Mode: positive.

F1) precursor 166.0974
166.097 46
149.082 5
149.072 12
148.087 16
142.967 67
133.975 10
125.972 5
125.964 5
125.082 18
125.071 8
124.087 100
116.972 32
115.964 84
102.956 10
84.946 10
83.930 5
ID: Ion C8H12N3O+, likely [M+H]+ of C8H11N3O; structure open. Much of the strong signal is not assigned to this ion. Elutes at 556 s.

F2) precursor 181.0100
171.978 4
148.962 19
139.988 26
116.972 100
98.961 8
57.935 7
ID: Likely inorganic or metal-containing ion. (p = 0.80). Elutes at 558 s.

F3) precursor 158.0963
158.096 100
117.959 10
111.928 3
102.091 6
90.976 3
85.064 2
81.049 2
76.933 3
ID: Likely inorganic or metal-containing ion. (p = 0.80). Elutes at 559 s.

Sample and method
Organism: Mus musculus
Acquired on: Q Exactive
Preparation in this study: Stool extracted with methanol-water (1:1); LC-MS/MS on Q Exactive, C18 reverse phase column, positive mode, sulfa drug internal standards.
Strain: C57BL/6N
Extract: methanol-water (1:1)
Latitude and longitude as deposited: 42.06 N, 87.67 W
Method: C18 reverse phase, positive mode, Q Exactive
Material: stool
Treatment: MV
Sleep: ad libitum
Time: pre sleep deprivation
Dataset: ONR Primary - Stool
Tags: sleep, GNPS, ONR, Stool, Metabolomics
